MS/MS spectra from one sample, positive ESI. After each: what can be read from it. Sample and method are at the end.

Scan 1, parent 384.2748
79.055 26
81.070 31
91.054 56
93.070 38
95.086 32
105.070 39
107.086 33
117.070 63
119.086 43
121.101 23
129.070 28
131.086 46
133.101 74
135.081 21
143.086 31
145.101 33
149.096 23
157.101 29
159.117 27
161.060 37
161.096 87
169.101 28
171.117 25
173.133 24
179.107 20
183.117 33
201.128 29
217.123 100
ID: Likely formula C21H34O5 ([M+NH4]+, ion C21H38NO5+). (p = 0.97). Retention time: 8.9 min.
Annotated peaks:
- 201.128 = C14H17O+
- 183.117 = C14H15+
- 179.107 = C11H15O2+
- 173.133 = C13H17+
- 171.117 = C13H15+
- 169.101 = C13H13+
- 161.096 = C11H13O+
- 161.060 = C10H9O2+
- 159.117 = C12H15+
- 157.101 = C12H13+
- 149.096 = C10H13O+
- 145.101 = C11H13+
- 143.086 = C11H11+
- 135.081 = C9H11O+
- 133.101 = C10H13+
- 131.086 = C10H11+
- 129.070 = C10H9+
- 121.101 = C9H13+
- 119.086 = C9H11+
- 117.070 = C9H9+
- 107.086 = C8H11+
- 105.070 = C8H9+
- 95.086 = C7H11+
- 93.070 = C7H9+
- 91.054 = C7H7+
- 81.070 = C6H9+
- 79.055 = C6H7+

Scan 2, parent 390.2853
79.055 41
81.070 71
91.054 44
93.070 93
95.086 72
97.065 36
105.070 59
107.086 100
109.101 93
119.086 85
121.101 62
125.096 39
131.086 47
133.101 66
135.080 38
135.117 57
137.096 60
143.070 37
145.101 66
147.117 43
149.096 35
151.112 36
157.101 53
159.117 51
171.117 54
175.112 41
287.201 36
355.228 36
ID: Likely formula C20H36O6 ([M+NH4]+, ion C20H40NO6+). (p = 0.82). Retention time: 10.3 min.
Annotated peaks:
- 287.201 = C19H27O2+
- 175.112 = C12H15O+
- 171.117 = C13H15+
- 159.117 = C12H15+
- 157.101 = C12H13+
- 151.112 = C10H15O+
- 149.096 = C10H13O+
- 147.117 = C11H15+
- 145.101 = C11H13+
- 143.070 = C7H11O3+
- 137.096 = C9H13O+
- 135.117 = C10H15+
- 135.080 = C9H11O+
- 133.101 = C10H13+
- 131.086 = C10H11+
- 125.096 = C8H13O+
- 121.101 = C9H13+
- 119.086 = C9H11+
- 109.101 = C8H13+
- 107.086 = C8H11+
- 105.070 = C8H9+
- 97.065 = C6H9O+
- 95.086 = C7H11+
- 93.070 = C7H9+
- 91.054 = C7H7+
- 81.070 = C6H9+
- 79.055 = C6H7+

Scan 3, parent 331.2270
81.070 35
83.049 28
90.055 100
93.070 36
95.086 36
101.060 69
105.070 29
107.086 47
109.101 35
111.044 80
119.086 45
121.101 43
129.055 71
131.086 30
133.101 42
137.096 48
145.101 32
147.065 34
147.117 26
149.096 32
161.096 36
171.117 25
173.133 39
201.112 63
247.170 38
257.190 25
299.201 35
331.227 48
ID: Composition C21H31O3+; not identified further. (p = 1.00). Retention time: 10.4 min.
Annotated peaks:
- 331.227 = precursor
- 299.201 = C20H27O2+
- 257.190 = C18H25O+
- 247.170 = C16H23O2+
- 173.133 = C13H17+
- 171.117 = C13H15+
- 161.096 = C11H13O+
- 149.096 = C10H13O+
- 147.117 = C11H15+
- 145.101 = C11H13+
- 137.096 = C9H13O+
- 133.101 = C10H13+
- 131.086 = C10H11+
- 129.055 = C6H9O3+
- 121.101 = C9H13+
- 119.086 = C9H11+
- 111.044 = C6H7O2+
- 109.101 = C8H13+
- 107.086 = C8H11+
- 105.070 = C8H9+
- 101.060 = C5H9O2+
- 95.086 = C7H11+
- 93.070 = C7H9+
- 83.049 = C5H7O+
- 81.070 = C6H9+

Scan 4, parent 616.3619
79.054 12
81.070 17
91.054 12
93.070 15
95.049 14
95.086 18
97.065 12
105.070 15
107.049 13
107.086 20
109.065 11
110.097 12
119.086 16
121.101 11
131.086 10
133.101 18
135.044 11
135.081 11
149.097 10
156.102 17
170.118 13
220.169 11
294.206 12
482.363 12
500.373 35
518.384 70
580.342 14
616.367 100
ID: Mass differences fit 2 H2O to 580.342, H3PO4 to 518.384. By mass alone: 170.118 C9H16NO2+, 156.102 C8H14NO2+, 149.097 C10H13O+, 135.081 C9H11O+, 133.101 C10H13+, 131.086 C10H11+, 121.101 C9H13+, 119.086 C9H11+, 110.097 C7H12N+, 109.065 C7H9O+, 107.086 C8H11+, 107.049 C7H7O+, 105.070 C8H9+, 97.065 C6H9O+, 95.086 C7H11+, 95.049 C6H7O+, 93.070 C7H9+, 91.054 C7H7+, 81.070 C6H9+, 79.054 C6H7+. Formula: undetermined. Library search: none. Retention time: 9.7 min.

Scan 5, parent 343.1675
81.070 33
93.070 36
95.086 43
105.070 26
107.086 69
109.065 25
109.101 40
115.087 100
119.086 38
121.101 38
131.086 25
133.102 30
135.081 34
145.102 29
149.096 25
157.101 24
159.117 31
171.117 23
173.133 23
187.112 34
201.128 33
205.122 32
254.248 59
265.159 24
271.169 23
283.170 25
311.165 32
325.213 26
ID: Tentative composition C18H28ClO4+. This ion alone may not settle the call. (p = 0.89). Retention time: 10.1 min.
Annotated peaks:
- 271.169 = C18H23O2+
- 205.122 = C13H17O2+
- 187.112 = C13H15O+
- 173.133 = C13H17+
- 171.117 = C13H15+
- 159.117 = C12H15+
- 157.101 = C12H13+
- 149.096 = C10H13O+
- 145.102 = C11H13+
- 135.081 = C9H11O+
- 133.102 = C10H13+
- 131.086 = C10H11+
- 121.101 = C9H13+
- 119.086 = C9H11+
- 109.101 = C8H13+
- 109.065 = C7H9O+
- 107.086 = C8H11+
- 105.070 = C8H9+
- 95.086 = C7H11+
- 93.070 = C7H9+
- 81.070 = C6H9+

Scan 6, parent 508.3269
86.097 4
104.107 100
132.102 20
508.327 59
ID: [M+H]+ of C28H45NO7; probably CCC=CCC=CCC=CCC=CCC=CCC(=O)OCC(O)COC(OCC[N+](C)(C)C)C(=O)[O-] or a near isomer. (p = 0.71). Retention time: 9.2 min.
Annotated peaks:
- 508.327 = precursor
- 132.102 = C6H14NO2+
- 104.107 = C5H14NO+
Ranked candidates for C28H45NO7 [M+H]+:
- CCC=CCC=CCC=CCC=CCC=CCC(=O)OCC(O)COC(OCC[N+](C)(C)C)C(=O)[O-], p=0.71
- none of these, p=0.29

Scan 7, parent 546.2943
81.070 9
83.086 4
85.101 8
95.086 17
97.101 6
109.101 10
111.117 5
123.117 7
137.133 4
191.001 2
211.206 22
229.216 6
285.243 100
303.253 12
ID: A weak lead: SQMG 14:0, C23H44O11S, [M+NH4]+. (p = 0.67). Retention time: 9.9 min.
Annotated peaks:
- 303.253 = C17H35O4+
- 285.243 = C17H33O3+
- 229.216 = C14H29O2+
- 211.206 = C14H27O+
- 123.117 = C9H15+
- 111.117 = C8H15+
- 109.101 = C8H13+
- 97.101 = C7H13+
- 95.086 = C7H11+
- 85.101 = C6H13+
- 81.070 = C6H9+

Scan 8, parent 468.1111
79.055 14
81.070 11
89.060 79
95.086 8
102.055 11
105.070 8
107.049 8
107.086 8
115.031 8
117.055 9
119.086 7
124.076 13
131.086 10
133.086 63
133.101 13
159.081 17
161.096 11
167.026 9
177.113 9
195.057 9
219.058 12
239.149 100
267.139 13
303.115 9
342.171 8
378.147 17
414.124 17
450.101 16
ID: Mass differences fit H2O to 450.101. By mass alone: 133.101 C10H13+, 133.086 C6H13O3+, 131.086 C10H11+, 124.076 C7H10NO+, 119.086 C9H11+, 117.055 C5H9O3+, 107.086 C8H11+, 107.049 C7H7O+, 105.070 C8H9+, 102.055 C4H8NO2+, 95.086 C7H11+, 89.060 C4H9O2+, 81.070 C6H9+, 79.055 C6H7+. Formula: undetermined. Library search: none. Retention time: 9.7 min.

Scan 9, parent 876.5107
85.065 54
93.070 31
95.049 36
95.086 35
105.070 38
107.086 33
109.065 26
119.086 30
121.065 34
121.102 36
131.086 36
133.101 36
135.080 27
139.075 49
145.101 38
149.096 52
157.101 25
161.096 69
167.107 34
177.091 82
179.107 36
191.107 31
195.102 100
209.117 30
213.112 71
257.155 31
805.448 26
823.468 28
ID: Tentatively CC1=CC(C)CC2(C)CCC(O2)C23CCC(C)(CC(O2)C2OC(C)(CC2=O)C2OC4(CCCC(O4)C(C)C(=O)OC4CC(C5(O)OCCC(C)C5O)OC4C=C1)CCC2O)O3 or a related isomer (C47H70O14, [M+NH4]+). (p = 0.51). Retention time: 10.6 min.
Annotated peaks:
- 257.155 = C17H21O2+
- 213.112 = C11H17O4+
- 209.117 = C12H17O3+
- 195.102 = C11H15O3+
- 191.107 = C12H15O2+
- 179.107 = C11H15O2+
- 177.091 = C11H13O2+
- 167.107 = C10H15O2+
- 161.096 = C11H13O+
- 157.101 = C12H13+
- 149.096 = C10H13O+
- 145.101 = C11H13+
- 139.075 = C8H11O2+
- 135.080 = C9H11O+
- 133.101 = C10H13+
- 131.086 = C10H11+
- 121.102 = C9H13+
- 121.065 = C8H9O+
- 119.086 = C9H11+
- 109.065 = C7H9O+
- 107.086 = C8H11+
- 105.070 = C8H9+
- 95.086 = C7H11+
- 95.049 = C6H7O+
- 93.070 = C7H9+
- 85.065 = C5H9O+

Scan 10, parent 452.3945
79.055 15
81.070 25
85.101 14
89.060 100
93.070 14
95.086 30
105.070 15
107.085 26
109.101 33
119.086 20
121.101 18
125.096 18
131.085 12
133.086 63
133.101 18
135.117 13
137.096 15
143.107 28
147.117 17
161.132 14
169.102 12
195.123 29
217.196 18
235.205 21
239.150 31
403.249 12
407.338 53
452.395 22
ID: Tentatively CCCCCCCCCCCCCCOCCOCCOCCOCCOCCO or a related isomer (C24H50O6, [M+NH4]+). Likely class: Organooxygen compounds. (p = 0.50). Retention time: 10.8 min.
Annotated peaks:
- 452.395 = precursor
- 407.338 = C22H47O6+
- 239.150 = C10H23O6+
- 235.205 = C16H27O+
- 217.196 = C16H25+
- 195.123 = C8H19O5+
- 161.132 = C12H17+
- 147.117 = C11H15+
- 143.107 = C8H15O2+
- 137.096 = C9H13O+
- 135.117 = C10H15+
- 133.101 = C10H13+
- 131.085 = C10H11+
- 125.096 = C8H13O+
- 121.101 = C9H13+
- 119.086 = C9H11+
- 109.101 = C8H13+
- 107.085 = C8H11+
- 105.070 = C8H9+
- 95.086 = C7H11+
- 93.070 = C7H9+
- 85.101 = C6H13+
- 81.070 = C6H9+
- 79.055 = C6H7+
Ranked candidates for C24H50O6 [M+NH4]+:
- CCCCCCCCCCCCCCOCCOCCOCCOCCOCCO, p=0.26
- none of these, p=0.74

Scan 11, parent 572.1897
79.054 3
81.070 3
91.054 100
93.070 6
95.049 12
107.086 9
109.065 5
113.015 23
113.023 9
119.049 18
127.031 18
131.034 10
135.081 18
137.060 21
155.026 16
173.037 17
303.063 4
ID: By mass alone: 137.060 C8H9O2+, 135.081 C9H11O+, 131.034 C5H7O4+, 113.023 C5H5O3+, 109.065 C7H9O+, 107.086 C8H11+, 95.049 C6H7O+, 93.070 C7H9+, 91.054 C7H7+. Formula candidates: C25H35NO12P+ (100% of fragment height). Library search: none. Retention time: 9.8 min.

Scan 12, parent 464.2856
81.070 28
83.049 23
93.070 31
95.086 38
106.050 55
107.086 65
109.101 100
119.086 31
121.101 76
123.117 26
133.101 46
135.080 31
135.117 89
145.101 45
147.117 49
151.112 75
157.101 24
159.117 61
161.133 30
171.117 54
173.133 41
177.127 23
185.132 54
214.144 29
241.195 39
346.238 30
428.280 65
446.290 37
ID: Tentative composition C22H42NO9+. (p = 0.56). Retention time: 9.2 min.
Annotated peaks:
- 346.238 = C21H32NO3+
- 241.195 = C18H25+
- 214.144 = C11H20NO3+
- 185.132 = C14H17+
- 177.127 = C12H17O+
- 173.133 = C13H17+
- 171.117 = C13H15+
- 161.133 = C12H17+
- 159.117 = C12H15+
- 157.101 = C12H13+
- 151.112 = C10H15O+
- 147.117 = C11H15+
- 145.101 = C11H13+
- 135.117 = C10H15+
- 135.080 = C9H11O+
- 133.101 = C10H13+
- 123.117 = C9H15+
- 121.101 = C9H13+
- 119.086 = C9H11+
- 109.101 = C8H13+
- 107.086 = C8H11+
- 95.086 = C7H11+
- 93.070 = C7H9+
- 83.049 = C5H7O+
- 81.070 = C6H9+

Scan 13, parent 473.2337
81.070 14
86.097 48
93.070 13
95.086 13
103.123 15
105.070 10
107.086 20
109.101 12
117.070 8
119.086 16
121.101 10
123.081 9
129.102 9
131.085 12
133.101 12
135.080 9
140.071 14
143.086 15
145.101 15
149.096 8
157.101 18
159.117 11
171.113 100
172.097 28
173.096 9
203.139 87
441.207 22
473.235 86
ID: Mass differences fit CH4O to 441.207. By mass alone: 173.096 C12H13O+, 172.097 C8H14NO3+, 171.113 C8H15N2O2+, 159.117 C12H15+, 157.101 C12H13+, 149.096 C10H13O+, 145.101 C11H13+, 143.086 C11H11+, 140.071 C7H10NO2+, 135.080 C9H11O+, 133.101 C10H13+, 131.085 C10H11+, 129.102 C6H13N2O+, 123.081 C8H11O+, 121.101 C9H13+, 119.086 C9H11+, 117.070 C9H9+, 109.101 C8H13+, 107.086 C8H11+, 105.070 C8H9+, 103.123 C5H15N2+, 95.086 C7H11+, 93.070 C7H9+, 86.097 C5H12N+, 81.070 C6H9+. Formula candidates: C18H37N2O12+ (95% of fragment height). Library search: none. Retention time: 9.0 min.

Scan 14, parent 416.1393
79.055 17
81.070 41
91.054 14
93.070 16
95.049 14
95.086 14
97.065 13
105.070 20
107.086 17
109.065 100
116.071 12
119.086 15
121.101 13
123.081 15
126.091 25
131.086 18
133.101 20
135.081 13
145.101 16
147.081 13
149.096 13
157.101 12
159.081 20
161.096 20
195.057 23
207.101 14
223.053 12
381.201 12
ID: Likely formula C20H27Cl2NO4 ([M+H]+, ion C20H28Cl2NO4+). This scan alone may not settle the call. (p = 0.77). Retention time: 8.8 min.
Annotated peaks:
- 223.053 = C12H12ClO2+
- 207.101 = C12H15O3+
- 195.057 = C11H12ClO+
- 161.096 = C11H13O+
- 159.081 = C11H11O+
- 157.101 = C12H13+
- 149.096 = C10H13O+
- 147.081 = C10H11O+
- 145.101 = C11H13+
- 135.081 = C9H11O+
- 133.101 = C10H13+
- 131.086 = C10H11+
- 126.091 = C7H12NO+
- 123.081 = C8H11O+
- 121.101 = C9H13+
- 119.086 = C9H11+
- 116.071 = C5H10NO2+
- 109.065 = C7H9O+
- 107.086 = C8H11+
- 105.070 = C8H9+
- 97.065 = C6H9O+
- 95.086 = C7H11+
- 95.049 = C6H7O+
- 93.070 = C7H9+
- 91.054 = C7H7+
- 81.070 = C6H9+
- 79.055 = C6H7+

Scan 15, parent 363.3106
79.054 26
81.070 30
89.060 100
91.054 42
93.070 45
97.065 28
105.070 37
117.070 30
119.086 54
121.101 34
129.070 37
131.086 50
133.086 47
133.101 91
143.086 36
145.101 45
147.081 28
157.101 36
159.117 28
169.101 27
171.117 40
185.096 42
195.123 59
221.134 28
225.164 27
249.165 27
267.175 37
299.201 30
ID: Tentatively 3,6,9,12-Tetraoxatetracosan-1-ol, CCCCCCCCCCCCOCCOCCOCCOCCO or a related isomer (C20H42O5, [M+H]+). This scan alone may not settle the call. (p = 0.51). Retention time: 10.7 min.
Annotated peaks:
- 195.123 = C8H19O5+
- 159.117 = C12H15+
- 145.101 = C11H13+
- 133.101 = C10H13+
- 131.086 = C10H11+
- 121.101 = C9H13+
- 119.086 = C9H11+
- 117.070 = C9H9+
- 105.070 = C8H9+
- 97.065 = C6H9O+
- 93.070 = C7H9+
- 91.054 = C7H7+
- 81.070 = C6H9+
- 79.054 = C6H7+

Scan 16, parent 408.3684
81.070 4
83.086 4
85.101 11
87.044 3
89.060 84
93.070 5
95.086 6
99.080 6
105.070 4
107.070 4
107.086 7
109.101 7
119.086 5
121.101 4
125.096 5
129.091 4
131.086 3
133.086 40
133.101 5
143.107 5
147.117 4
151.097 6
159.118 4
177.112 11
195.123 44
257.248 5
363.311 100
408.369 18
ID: Tentatively 2-[2-[2-(2-tetradecoxyethoxy)ethoxy]ethoxy]ethanol, CCCCCCCCCCCCCCOCCOCCOCCOCCO or a related isomer (C22H46O5, [M+NH4]+). (p = 0.50). Retention time: 10.8 min.
Annotated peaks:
- 408.369 = precursor
- 363.311 = C20H43O5+
- 195.123 = C8H19O5+
- 159.118 = C12H15+
- 151.097 = C6H15O4+
- 143.107 = C8H15O2+
- 133.101 = C10H13+
- 125.096 = C8H13O+
- 121.101 = C9H13+
- 119.086 = C9H11+
- 109.101 = C8H13+
- 107.086 = C8H11+
- 107.070 = C4H11O3+
- 99.080 = C6H11O+
- 95.086 = C7H11+
- 93.070 = C7H9+
- 85.101 = C6H13+
- 81.070 = C6H9+
Ranked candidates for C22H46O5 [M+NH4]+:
- 2-[2-[2-(2-tetradecoxyethoxy)ethoxy]ethoxy]ethanol, CCCCCCCCCCCCCCOCCOCCOCCOCCO, p=0.33
- none of these, p=0.67

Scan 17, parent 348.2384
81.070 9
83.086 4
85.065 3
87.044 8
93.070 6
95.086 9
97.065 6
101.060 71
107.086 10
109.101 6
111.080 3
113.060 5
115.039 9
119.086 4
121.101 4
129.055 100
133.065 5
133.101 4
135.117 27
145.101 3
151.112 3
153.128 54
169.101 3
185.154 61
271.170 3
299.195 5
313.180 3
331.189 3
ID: Tentatively 6-(5-hexoxy-5-oxopentanoyl)oxyhexanoic acid, CCCCCCOC(=O)CCCC(=O)OCCCCCC(=O)O or a related isomer (C17H30O6, [M+NH4]+). Likely class: Fatty Acyls. (p = 0.52). Retention time: 10.2 min.
Annotated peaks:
- 185.154 = C11H21O2+
- 153.128 = C10H17O+
- 135.117 = C10H15+
- 133.101 = C10H13+
- 133.065 = C9H9O+
- 129.055 = C6H9O3+
- 121.101 = C9H13+
- 119.086 = C9H11+
- 115.039 = C5H7O3+
- 113.060 = C6H9O2+
- 109.101 = C8H13+
- 107.086 = C8H11+
- 101.060 = C5H9O2+
- 97.065 = C6H9O+
- 95.086 = C7H11+
- 93.070 = C7H9+
- 87.044 = C4H7O2+
- 81.070 = C6H9+

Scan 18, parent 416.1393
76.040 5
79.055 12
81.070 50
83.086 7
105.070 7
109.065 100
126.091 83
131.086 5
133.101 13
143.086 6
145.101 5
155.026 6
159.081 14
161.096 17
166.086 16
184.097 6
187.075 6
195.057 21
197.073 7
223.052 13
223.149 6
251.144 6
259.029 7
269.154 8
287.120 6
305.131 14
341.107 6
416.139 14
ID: Tentative composition C20H28Cl2NO4+. (p = 0.62). Retention time: 9.0 min.
Annotated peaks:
- 416.139 = precursor
- 341.107 = C18H23Cl2O2+
- 305.131 = C18H22ClO2+
- 287.120 = C18H20ClO+
- 269.154 = C18H21O2+
- 259.029 = C12H13Cl2O2+
- 251.144 = C18H19O+
- 223.149 = C17H19+
- 223.052 = C12H12ClO2+
- 197.073 = C11H14ClO+
- 195.057 = C11H12ClO+
- 187.075 = C12H11O2+
- 184.097 = C9H14NO3+
- 166.086 = C9H12NO2+
- 161.096 = C11H13O+
- 159.081 = C11H11O+
- 155.026 = C8H8ClO+
- 145.101 = C11H13+
- 143.086 = C11H11+
- 133.101 = C10H13+
- 131.086 = C10H11+
- 126.091 = C7H12NO+
- 109.065 = C7H9O+
- 105.070 = C8H9+
- 83.086 = C6H11+
- 81.070 = C6H9+
- 79.055 = C6H7+
- 76.040 = C2H6NO2+

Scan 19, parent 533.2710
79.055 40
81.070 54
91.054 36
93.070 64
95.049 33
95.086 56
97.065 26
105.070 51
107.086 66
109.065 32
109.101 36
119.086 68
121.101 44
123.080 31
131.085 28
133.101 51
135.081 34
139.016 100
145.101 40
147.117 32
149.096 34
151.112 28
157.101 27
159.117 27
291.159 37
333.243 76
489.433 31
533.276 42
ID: By mass alone: 159.117 C12H15+, 157.101 C12H13+, 151.112 C10H15O+, 149.096 C10H13O+, 147.117 C11H15+, 145.101 C11H13+, 135.081 C9H11O+, 133.101 C10H13+, 131.085 C10H11+, 123.080 C8H11O+, 121.101 C9H13+, 119.086 C9H11+, 109.101 C8H13+, 109.065 C7H9O+, 107.086 C8H11+, 105.070 C8H9+, 97.065 C6H9O+, 95.086 C7H11+, 95.049 C6H7O+, 93.070 C7H9+, 91.054 C7H7+, 81.070 C6H9+, 79.055 C6H7+. Formula: undetermined. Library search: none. Retention time: 9.4 min.

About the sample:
Source given for the study: Ocean Environmental Samples
Mass spectrometer: Q Exactive
Method: Q Exactive
Study: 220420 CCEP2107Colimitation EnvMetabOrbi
